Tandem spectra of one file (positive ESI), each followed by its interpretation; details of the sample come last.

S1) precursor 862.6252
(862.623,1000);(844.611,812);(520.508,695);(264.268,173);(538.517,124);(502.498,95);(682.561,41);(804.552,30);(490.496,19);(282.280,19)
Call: Neutral losses: C12H20O10 to 538.517. Tentatively the lipid Hex2Cer 34:1;O2 (C46H87NO13, [M+H]+). Estimated probability 0.67. Retention 5.9 min.

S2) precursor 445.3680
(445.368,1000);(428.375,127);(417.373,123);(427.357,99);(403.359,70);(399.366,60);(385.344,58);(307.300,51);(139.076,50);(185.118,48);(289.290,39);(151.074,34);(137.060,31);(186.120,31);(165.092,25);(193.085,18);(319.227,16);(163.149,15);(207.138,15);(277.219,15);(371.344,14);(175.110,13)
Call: Neutral losses: H2O to 427.357, CO to 417.373, C2H2O to 403.359. Ion formula C29H49O3+; adduct and structure open. Estimated probability 0.97. Retention 5.9 min.
Structure candidates for C29H48O3 [M+H]+, most likely first: CC(=O)Oc1cc(C)c2c(c1)CCC(C)(CCCC(C)CCCC(C)CCCC(C)C)O2 0.10; CC(=CCC1=C(C)C(=O)C2(C)OC2(C)C1=O)CCCC(C)CCCC(C)CCCC(C)C 0.04; something else 0.86

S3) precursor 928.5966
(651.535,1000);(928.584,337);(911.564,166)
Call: Tentatively the lipid PI 40:6 (C49H83O13P, [M+NH4]+). Estimated probability 0.58. Retention 5.9 min.

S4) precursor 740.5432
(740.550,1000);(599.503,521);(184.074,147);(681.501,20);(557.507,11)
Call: Formula candidates: C45H74NO7+ (90% of fragment height). Retention 6.0 min.

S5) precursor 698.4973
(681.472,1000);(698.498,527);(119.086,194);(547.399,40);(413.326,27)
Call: Neutral losses: NH3 to 681.472. Ion formula probably C42H68NO7+. Estimated probability 0.58. Retention 6.1 min.
Structure candidates for C42H64O7 [M+NH4]+, most likely first: CCCCCCCCCCCCCCCCCC(=O)OCC(O)C1OC(c2ccc(C)c(C)c2)OC2COC(c3ccc(C)c(C)c3)OC21 0.14; something else 0.86

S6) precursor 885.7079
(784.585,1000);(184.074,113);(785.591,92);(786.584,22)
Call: Probably PC 42:3, C50H94NO8P, as [M+NH4]+. Estimated probability 0.85. Retention 6.3 min.

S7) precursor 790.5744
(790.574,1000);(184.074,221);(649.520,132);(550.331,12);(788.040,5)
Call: Probably PC O-38:7, C46H80NO7P, as [M+H]+. Estimated probability 0.86. Retention 6.3 min.

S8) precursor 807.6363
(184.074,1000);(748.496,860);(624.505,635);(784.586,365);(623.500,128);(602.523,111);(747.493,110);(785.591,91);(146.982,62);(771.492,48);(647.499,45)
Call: Tentatively the lipid SM 42:5;O2 (C47H87N2O6P, [M+H]+). Retention 6.4 min.

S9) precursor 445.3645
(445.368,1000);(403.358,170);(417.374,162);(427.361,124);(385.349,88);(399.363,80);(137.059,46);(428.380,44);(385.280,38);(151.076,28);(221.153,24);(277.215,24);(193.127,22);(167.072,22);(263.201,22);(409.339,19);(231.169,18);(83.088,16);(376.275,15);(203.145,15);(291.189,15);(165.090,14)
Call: Ion formula C29H49O3+; adduct and structure open. This scan alone may not settle the call. Estimated probability 0.91. Retention 6.4 min.
Structure candidates for C29H48O3 [M+H]+, most likely first: CC(=O)Oc1cc(C)c2c(c1)CCC(C)(CCCC(C)CCCC(C)CCCC(C)C)O2 0.08; CC(=CCC1=C(C)C(=O)C2(C)OC2(C)C1=O)CCCC(C)CCCC(C)CCCC(C)C 0.03; something else 0.89

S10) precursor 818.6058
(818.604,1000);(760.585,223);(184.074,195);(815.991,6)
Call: Ion formula probably C48H85NO7P+. This scan alone may not settle the call. Retention 6.5 min.

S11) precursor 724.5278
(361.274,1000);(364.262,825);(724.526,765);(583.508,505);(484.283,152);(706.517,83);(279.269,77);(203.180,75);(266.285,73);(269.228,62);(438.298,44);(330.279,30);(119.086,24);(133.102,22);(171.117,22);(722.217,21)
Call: Neutral losses: C2H8NO4P to 583.508. Tentatively the lipid PE O-36:5 (C41H74NO7P, [M+H]+). Estimated probability 0.59. Retention 6.6 min.

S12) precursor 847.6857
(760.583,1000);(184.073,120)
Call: Tentatively the lipid PC 39:1 (C47H92NO8P, [M+NH4]+). This scan alone may not settle the call. Estimated probability 0.69. Retention 6.6 min.

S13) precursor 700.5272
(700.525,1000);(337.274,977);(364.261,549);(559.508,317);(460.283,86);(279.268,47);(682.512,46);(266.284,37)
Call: Neutral losses: C2H8NO4P to 559.508. Tentatively the lipid PE O-34:3 (C39H74NO7P, [M+H]+). Estimated probability 0.58. Retention 6.7 min.

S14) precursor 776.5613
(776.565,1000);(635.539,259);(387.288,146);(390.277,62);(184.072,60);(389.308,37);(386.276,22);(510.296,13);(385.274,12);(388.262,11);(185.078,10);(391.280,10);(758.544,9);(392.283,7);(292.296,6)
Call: Neutral losses: C2H8NO4P to 635.539. Ion formula C45H79NO7P+; adduct and structure open. Retention 6.7 min.

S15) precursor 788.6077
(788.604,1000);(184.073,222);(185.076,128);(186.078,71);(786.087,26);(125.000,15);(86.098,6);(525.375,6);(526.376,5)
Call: Ion formula C44H85NO8P+; adduct and structure open. The selected precursor is its M+2 isotope peak. Retention 6.7 min.

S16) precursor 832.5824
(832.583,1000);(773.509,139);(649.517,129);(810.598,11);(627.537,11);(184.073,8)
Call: Neutral losses: C3H9N to 773.509. Ion C46H84NNaO8P+, likely [M+Na]+ of C46H84NO8P; structure open. Estimated probability 0.80. Retention 6.8 min.

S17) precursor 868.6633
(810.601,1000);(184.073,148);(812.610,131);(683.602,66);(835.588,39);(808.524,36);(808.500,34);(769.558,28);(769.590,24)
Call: Ion formula probably C49H92N2O8P+. The selected precursor is its M+1 isotope peak. Estimated probability 0.52. Retention 6.9 min.

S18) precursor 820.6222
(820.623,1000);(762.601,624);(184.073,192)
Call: Ion formula probably C48H87NO7P+. This scan alone may not settle the call. Retention 7.1 min.

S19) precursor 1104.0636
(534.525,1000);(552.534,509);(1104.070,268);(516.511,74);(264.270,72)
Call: Ion formula probably C70H139N2O6+. Some main peaks are unassigned, so the spectrum may be mixed. Retention 7.2 min.

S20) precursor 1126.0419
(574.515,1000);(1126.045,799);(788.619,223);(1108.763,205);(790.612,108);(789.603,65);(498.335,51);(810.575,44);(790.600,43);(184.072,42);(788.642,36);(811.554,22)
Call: Ion formula probably C70H138N2NaO6+. Another ion of the same compound would help confirm this. Some main peaks are unassigned, so the spectrum may be mixed. Retention 7.2 min.

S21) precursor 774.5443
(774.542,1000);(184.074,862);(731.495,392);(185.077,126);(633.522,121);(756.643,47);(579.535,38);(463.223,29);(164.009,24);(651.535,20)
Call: Ion formula probably C43H78NNaO7P+. This scan alone may not settle the call. Estimated probability 0.65. Retention 7.2 min.

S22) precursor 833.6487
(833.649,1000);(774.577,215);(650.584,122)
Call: Neutral losses: C3H9N to 774.577. Lipid SM 42:3;O2 (C47H91N2O6P, [M+Na]+); chains and positions are not fixed. Estimated probability 1.00. Retention 7.2 min.

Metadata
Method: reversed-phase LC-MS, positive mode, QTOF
Run type: pooled QC
Data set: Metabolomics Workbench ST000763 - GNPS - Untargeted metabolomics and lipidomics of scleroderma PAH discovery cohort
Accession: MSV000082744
